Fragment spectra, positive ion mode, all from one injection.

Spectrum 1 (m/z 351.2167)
strong (>30%): 235.1331 [C14H19O3+] 351.2160 [C20H31O5+ (precursor)]
medium (5-30%): 175.1121 [C12H15O+] 207.1387 [C13H19O2+]
weak (<5%): 81.0701 93.0700 135.0806 147.0806 147.1170 151.0755 161.0961 179.0703 189.1280 199.1110 217.1229 259.1325 319.1532 333.1694
Assignment: Ion C20H31O5+, likely [M+H]+ of C20H30O5; structure open. Confidence 0.72. Retention time: 513 s.

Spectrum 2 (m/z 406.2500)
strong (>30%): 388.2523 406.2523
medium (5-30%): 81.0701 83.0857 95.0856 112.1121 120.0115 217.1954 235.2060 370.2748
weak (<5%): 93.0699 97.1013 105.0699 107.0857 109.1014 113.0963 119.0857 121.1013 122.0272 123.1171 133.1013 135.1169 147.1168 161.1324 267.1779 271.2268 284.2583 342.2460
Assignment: Neutral losses: HCl to 370.2748. Fragments with one fitting formula: 161.1324 C12H17+, 147.1168 C11H15+, 135.1169 C10H15+, 133.1013 C10H13+, 123.1171 C9H15+, 121.1013 C9H13+, 119.0857 C9H11+, 113.0963 C7H13O+, 112.1121 C7H14N+, 109.1014 C8H13+, 107.0857 C8H11+, 105.0699 C8H9+, 97.1013 C7H13+, 95.0856 C7H11+, 93.0699 C7H9+, 83.0857 C6H11+, 81.0701 C6H9+. Retention time: 517 s.

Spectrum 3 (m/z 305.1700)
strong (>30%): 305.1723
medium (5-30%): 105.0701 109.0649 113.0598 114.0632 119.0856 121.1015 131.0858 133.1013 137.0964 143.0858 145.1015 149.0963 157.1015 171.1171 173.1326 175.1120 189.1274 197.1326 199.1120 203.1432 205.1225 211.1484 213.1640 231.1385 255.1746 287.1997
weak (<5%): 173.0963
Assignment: Fragments with one fitting formula: 173.1326 C13H17+, 171.1171 C13H15+, 157.1015 C12H13+, 149.0963 C10H13O+, 145.1015 C11H13+, 143.0858 C11H11+, 137.0964 C9H13O+, 133.1013 C10H13+, 131.0858 C10H11+, 121.1015 C9H13+, 119.0856 C9H11+, 113.0598 C6H9O2+, 109.0649 C7H9O+, 105.0701 C8H9+. Retention time: 517 s.

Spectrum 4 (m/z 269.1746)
strong (>30%): 111.0442 [C6H7O2+]
medium (5-30%): 83.0493 [C5H7O+] 119.0857 [C9H11+] 121.1013 [C9H13+] 143.0705 [C7H11O3+] 159.1171 [C12H15+] 183.1171 [C14H15+ (CH10O4 lost)] 201.1276 [C14H17O+ (CH8O3 lost)] 219.1384 [C14H19O2+ (CH6O2 lost)] 233.1541 [C15H21O2+ (2 H2O lost)]
weak (<5%): 81.0701 99.0442 105.0701 109.1012 115.0390 131.0856 133.1013 145.1013 157.0235 157.1014 [C12H13+] 161.0963 163.0756 173.1327 [C13H17+ (C2H8O4 lost)] 175.0757 177.0917 177.1274 179.1067 237.1486
Assignment: Ion C15H25O4+, likely [M+H]+ of C15H24O4; structure open. Confidence 0.75. Retention time: 518 s.

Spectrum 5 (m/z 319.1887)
strong (>30%): 319.1885 [C17H28NaO4+ (precursor)]
medium (5-30%): 149.0600 [C9H9O2+] 191.1068 [C12H15O2+] 269.1527 287.1616 [C16H24NaO3+ (CH4O lost)] 291.1947 [C16H28NaO3+ (CO lost)] 301.1796
weak (<5%): 93.0700 [C7H9+] 95.0490 [C6H7O+] 105.0700 [C8H9+] 107.0492 [C7H7O+] 107.0855 [C8H11+] 109.1013 [C8H13+] 119.0859 [C9H11+] 121.0647 [C8H9O+] 122.0683 135.0807 [C9H11O+] 145.1012 [C11H13+] 147.0807 [C10H11O+] 151.1122 [C10H15O+] 157.1018 [C12H13+] 161.0962 [C11H13O+] 181.0863 [C10H13O3+] 182.0900 193.0863 [C11H13O3+] 228.0951 229.1222 238.1156
Assignment: Tentative composition C17H28NaO4+. Confidence 0.65. Retention time: 524 s.

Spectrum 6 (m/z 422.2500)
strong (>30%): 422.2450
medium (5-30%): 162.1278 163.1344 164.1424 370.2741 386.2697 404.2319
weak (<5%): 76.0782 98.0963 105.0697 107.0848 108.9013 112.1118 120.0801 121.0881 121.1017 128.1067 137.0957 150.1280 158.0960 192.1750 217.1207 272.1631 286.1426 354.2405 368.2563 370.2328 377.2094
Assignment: Fragments with one fitting formula: 162.1278 C11H16N+, 158.0960 C11H12N+, 121.1017 C9H13+, 112.1118 C7H14N+, 105.0697 C8H9+. Retention time: 527 s.

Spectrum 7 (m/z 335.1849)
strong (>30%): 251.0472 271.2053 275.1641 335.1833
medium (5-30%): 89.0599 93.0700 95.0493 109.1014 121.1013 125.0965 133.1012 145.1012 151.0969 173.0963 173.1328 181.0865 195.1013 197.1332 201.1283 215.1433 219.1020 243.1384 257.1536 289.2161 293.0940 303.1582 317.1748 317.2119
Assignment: Neutral losses: H2O to 317.1748, CH4O to 303.1582, C2H4O2 to 275.1641, C6H10O5 to 173.1328. Fragments with one fitting formula: 173.1328 C13H17+, 145.1012 C11H13+, 133.1012 C10H13+, 125.0965 C8H13O+, 121.1013 C9H13+, 109.1014 C8H13+, 95.0493 C6H7O+, 93.0700 C7H9+, 89.0599 C4H9O2+. Often a marker: 89.0599 (polyethylene glycol unit); isomers are possible. Retention time: 531 s.

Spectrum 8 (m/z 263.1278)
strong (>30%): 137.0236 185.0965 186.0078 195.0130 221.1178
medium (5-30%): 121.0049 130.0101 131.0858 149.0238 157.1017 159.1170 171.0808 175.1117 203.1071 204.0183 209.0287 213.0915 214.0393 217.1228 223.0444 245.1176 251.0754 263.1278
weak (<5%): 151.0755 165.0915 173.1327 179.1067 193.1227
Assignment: Neutral losses: C2H2O to 221.1178, CH2O2 to 217.1228. Fragments with one fitting formula: 159.1170 C12H15+, 157.1017 C12H13+, 131.0858 C10H11+. Retention time: 536 s.

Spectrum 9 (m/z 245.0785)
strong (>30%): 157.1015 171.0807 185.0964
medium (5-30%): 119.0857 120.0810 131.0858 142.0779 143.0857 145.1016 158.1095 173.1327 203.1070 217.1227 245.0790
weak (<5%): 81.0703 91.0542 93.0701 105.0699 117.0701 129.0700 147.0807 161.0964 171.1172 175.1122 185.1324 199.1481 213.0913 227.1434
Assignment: Ion C12H14NaO4+, likely [M+Na]+ of C12H14O4; structure open. Retention time: 538 s.

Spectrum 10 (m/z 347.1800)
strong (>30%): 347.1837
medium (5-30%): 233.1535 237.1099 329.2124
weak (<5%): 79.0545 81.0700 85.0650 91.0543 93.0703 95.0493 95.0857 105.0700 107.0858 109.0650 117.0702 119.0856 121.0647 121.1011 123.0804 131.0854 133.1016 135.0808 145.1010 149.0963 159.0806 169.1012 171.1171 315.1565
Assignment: Fragments with one fitting formula: 171.1171 C13H15+, 169.1012 C13H13+, 149.0963 C10H13O+, 145.1010 C11H13+, 135.0808 C9H11O+, 133.1016 C10H13+, 131.0854 C10H11+, 123.0804 C8H11O+, 121.1011 C9H13+, 121.0647 C8H9O+, 119.0856 C9H11+, 117.0702 C9H9+, 109.0650 C7H9O+, 107.0858 C8H11+, 105.0700 C8H9+, 95.0857 C7H11+, 95.0493 C6H7O+, 93.0703 C7H9+, 91.0543 C7H7+, 85.0650 C5H9O+, 81.0700 C6H9+, 79.0545 C6H7+. Often a marker: 91.0543 (benzyl or tropylium); isomers are possible. Retention time: 539 s.

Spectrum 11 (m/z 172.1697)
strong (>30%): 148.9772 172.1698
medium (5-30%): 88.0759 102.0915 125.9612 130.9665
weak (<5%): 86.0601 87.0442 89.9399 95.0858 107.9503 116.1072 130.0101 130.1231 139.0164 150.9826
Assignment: Ion C10H22NO+, likely [M+H]+ of C10H21NO; structure open. Retention time: 542 s.

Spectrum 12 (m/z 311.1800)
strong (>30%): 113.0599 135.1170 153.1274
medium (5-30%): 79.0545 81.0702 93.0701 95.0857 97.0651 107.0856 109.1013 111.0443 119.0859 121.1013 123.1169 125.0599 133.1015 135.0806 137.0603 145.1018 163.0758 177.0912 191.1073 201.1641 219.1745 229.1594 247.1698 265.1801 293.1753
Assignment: Fragments with one fitting formula: 153.1274 C10H17O+, 145.1018 C11H13+, 137.0603 C8H9O2+, 135.1170 C10H15+, 135.0806 C9H11O+, 133.1015 C10H13+, 125.0599 C7H9O2+, 123.1169 C9H15+, 121.1013 C9H13+, 119.0859 C9H11+, 113.0599 C6H9O2+, 111.0443 C6H7O2+, 109.1013 C8H13+, 107.0856 C8H11+, 97.0651 C6H9O+, 95.0857 C7H11+, 93.0701 C7H9+, 81.0702 C6H9+, 79.0545 C6H7+. Retention time: 546 s.

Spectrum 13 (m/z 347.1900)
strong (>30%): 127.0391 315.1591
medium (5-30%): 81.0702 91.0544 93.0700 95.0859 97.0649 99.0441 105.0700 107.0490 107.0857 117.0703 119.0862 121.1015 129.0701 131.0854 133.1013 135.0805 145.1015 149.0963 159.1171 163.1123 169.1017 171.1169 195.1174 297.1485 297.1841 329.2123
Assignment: Fragments with one fitting formula: 171.1169 C13H15+, 169.1017 C13H13+, 163.1123 C11H15O+, 159.1171 C12H15+, 149.0963 C10H13O+, 145.1015 C11H13+, 135.0805 C9H11O+, 133.1013 C10H13+, 131.0854 C10H11+, 129.0701 C10H9+, 127.0391 C6H7O3+, 121.1015 C9H13+, 119.0862 C9H11+, 117.0703 C9H9+, 107.0857 C8H11+, 107.0490 C7H7O+, 105.0700 C8H9+, 99.0441 C5H7O2+, 97.0649 C6H9O+, 95.0859 C7H11+, 93.0700 C7H9+, 91.0544 C7H7+, 81.0702 C6H9+. Retention time: 548 s.

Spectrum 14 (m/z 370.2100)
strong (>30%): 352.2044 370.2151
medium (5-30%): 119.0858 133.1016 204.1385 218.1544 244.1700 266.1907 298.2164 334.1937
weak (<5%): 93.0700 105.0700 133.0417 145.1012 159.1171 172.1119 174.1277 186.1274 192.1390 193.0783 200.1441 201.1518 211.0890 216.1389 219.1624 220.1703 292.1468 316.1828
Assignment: Fragments with one fitting formula: 174.1277 C12H16N+, 133.1016 C10H13+, 119.0858 C9H11+. Retention time: 549 s.

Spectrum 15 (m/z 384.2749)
strong (>30%): 79.0545 [C6H7+] 81.0701 [C6H9+] 91.0544 [C7H7+] 93.0700 [C7H9+] 105.0700 [C8H9+] 117.0700 [C9H9+] 119.0857 [C9H11+] 129.0700 [C10H9+] 131.0857 [C10H11+] 133.1013 [C10H13+] 139.0755 [C8H11O2+] 143.0857 [C11H11+] 147.0806 [C10H11O+] 147.1170 [C11H15+] 161.0964 [C11H13O+] 179.1069 [C11H15O2+] 189.1276 [C13H17O+]
medium (5-30%): 95.0492 [C6H7O+] 95.0857 [C7H11+] 107.0856 [C8H11+] 109.0649 [C7H9O+] 135.0806 [C9H11O+] 137.0599 [C8H9O2+] 145.1014 [C11H13+] 157.1014 [C12H13+] 171.1018 [C9H15O3+] 171.1171 [C13H15+] 183.1171 [C14H15+]
Assignment: Tentatively the lipid FA 20:4;O3 methyl ester (C21H34O5, [M+NH4]+). Confidence 0.51. Retention time: 550 s.

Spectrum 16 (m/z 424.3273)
strong (>30%): 99.0806 [C6H11O+] 115.0755 [C6H11O2+] 157.1227 [C9H17O2+]
medium (5-30%): 81.0702 [C6H9+] 97.0648 [C6H9O+] 101.0963 [C6H13O+] 117.0913 [C6H13O2+] 175.1332 [C9H19O3+] 215.1643 [C12H23O3+] 407.3012 [C21H43O7+ (NH3 lost)]
weak (<5%): 87.0443 95.0493 95.0856 233.1755 251.1861 375.1788
Assignment: Tentatively C=CCOCC(C)OCC(C)OCC(C)OCC(C)OCC(C)OCC(C)O (C21H42O7, [M+NH4]+). Confidence 0.63. Retention time: 551 s.
Ranked candidates for C21H42O7 [M+NH4]+: C=CCOCC(C)OCC(C)OCC(C)OCC(C)OCC(C)OCC(C)O, p=0.63; not listed, p=0.37

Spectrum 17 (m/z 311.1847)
strong (>30%): 209.1175 [C12H17O3+] 237.1124 [C13H17O4+ (C4H10O lost)]
medium (5-30%): 153.0548 [C8H9O3+] 255.1228 [C13H19O5+ (C4H8 lost)] 293.1745 [C17H25O4+ (H2O lost)] 311.1850 [C17H27O5+ (precursor)]
weak (<5%): 111.0441 [C6H7O2+] 125.0596 163.1121 181.0497 [C9H9O4+] 181.1224 191.1068 [C12H15O2+] 219.1017
Assignment: Ion C17H27O5+, likely [M+H]+ of C17H26O5; structure open. Confidence 0.83. Retention time: 555 s.

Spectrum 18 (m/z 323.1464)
strong (>30%): 323.1459 [C15H24NaO6+ (precursor)]
medium (5-30%): 251.1254 [C12H20NaO4+ (C3H4O2 lost)]
weak (<5%): 81.0702 [C6H9+] 93.0700 [C7H9+] 95.0856 [C7H11+] 105.0698 [C8H9+] 109.0650 [C7H9O+] 109.1013 [C8H13+] 115.0389 [C5H7O3+] 119.0854 [C9H11+] 121.1011 [C9H13+] 123.0806 [C8H11O+] 131.0856 [C10H11+] 133.1013 [C10H13+] 137.0598 [C8H9O2+] 145.1011 [C11H13+] 157.1016 [C12H13+] 163.1117 [C11H15O+] 171.1163 [C13H15+] 189.0916 [C12H13O2+] 193.0848 227.1424 235.0977 [C13H15O4+ (C2H9NaO2 lost)] 245.1545 254.1310 269.1540 287.1644 291.1594
Assignment: Ion C15H24NaO6+, likely [M+Na]+ of C15H24O6; structure open. Confidence 0.76. Retention time: 564 s.

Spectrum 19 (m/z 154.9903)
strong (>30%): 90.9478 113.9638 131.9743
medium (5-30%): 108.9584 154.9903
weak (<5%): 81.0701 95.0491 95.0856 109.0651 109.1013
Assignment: Likely iron adduct ion: FeC4H7N2O+. Confidence 0.92. Retention time: 566 s.

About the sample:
Organism: Pseudo-nitzschia delicatissima
MS platform: Q-Exactive
Material: culture dissolved organic matter
Extract: unfiltered
Title: Pseudonitzschia Metabolomes
